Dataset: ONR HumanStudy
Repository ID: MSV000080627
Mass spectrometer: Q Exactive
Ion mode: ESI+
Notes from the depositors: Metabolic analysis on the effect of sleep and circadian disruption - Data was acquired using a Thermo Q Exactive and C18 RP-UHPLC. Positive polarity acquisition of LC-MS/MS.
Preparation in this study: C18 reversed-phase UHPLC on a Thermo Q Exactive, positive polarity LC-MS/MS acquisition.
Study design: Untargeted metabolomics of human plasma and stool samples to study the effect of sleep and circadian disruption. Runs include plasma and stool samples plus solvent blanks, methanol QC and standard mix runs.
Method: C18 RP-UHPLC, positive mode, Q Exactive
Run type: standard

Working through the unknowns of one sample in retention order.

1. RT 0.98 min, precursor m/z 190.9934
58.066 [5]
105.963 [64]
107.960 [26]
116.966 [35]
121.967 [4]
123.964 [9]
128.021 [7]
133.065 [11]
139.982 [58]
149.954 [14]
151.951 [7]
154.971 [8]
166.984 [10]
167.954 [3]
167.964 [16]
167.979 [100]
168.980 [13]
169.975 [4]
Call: Reads as inorganic or metal-containing ion.

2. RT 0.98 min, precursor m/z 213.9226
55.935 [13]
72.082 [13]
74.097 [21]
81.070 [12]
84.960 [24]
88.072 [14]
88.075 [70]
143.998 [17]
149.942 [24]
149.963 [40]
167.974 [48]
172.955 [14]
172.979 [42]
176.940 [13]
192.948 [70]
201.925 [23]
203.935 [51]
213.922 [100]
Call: Reads as inorganic or metal-containing ion.

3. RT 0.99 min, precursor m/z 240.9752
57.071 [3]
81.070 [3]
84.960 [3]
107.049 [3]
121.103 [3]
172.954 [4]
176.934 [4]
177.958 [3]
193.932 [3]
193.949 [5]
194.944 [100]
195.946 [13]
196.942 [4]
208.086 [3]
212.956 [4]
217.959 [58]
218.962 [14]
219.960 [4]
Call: Reads as inorganic or metal-containing ion.

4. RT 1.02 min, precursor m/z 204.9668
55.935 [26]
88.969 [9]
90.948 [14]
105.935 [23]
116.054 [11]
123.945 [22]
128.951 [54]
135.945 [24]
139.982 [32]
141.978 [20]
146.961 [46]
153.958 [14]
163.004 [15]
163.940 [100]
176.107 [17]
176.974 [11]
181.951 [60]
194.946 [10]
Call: Reads as inorganic or metal-containing ion.

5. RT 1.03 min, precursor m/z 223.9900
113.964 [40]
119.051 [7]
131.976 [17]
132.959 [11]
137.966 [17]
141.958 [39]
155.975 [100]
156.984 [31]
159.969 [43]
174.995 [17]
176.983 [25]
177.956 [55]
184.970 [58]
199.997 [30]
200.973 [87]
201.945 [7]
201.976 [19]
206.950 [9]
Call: Reads as inorganic or metal-containing ion.

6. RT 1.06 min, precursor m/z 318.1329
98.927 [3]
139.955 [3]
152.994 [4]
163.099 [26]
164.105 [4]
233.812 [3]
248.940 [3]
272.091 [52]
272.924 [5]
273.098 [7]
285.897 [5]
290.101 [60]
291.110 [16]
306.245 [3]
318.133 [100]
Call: C17H20NO5+; most likely C17H19NO5 as [M+H]+. No structure assigned.
Fragment ions: 163.099: C10H13NO+•; 272.091: C15H14NO4+ loss of C2H6O; 273.098: C15H15NO4+•; 290.101: C15H16NO5+ loss of C2H4; 291.110: C15H17NO5+•; 318.133: C17H20NO5+ (precursor)

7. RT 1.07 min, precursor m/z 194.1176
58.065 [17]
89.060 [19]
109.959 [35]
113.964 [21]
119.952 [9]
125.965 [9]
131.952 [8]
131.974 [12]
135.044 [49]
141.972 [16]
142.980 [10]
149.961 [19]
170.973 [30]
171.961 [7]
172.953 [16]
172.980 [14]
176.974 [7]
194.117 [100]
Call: Ion formula probably C11H16NO2+.

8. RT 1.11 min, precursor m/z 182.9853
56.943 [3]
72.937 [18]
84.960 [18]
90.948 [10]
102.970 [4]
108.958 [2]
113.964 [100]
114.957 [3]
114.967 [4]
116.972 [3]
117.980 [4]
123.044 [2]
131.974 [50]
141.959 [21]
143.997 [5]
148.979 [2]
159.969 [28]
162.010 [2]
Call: Reads as inorganic or metal-containing ion.
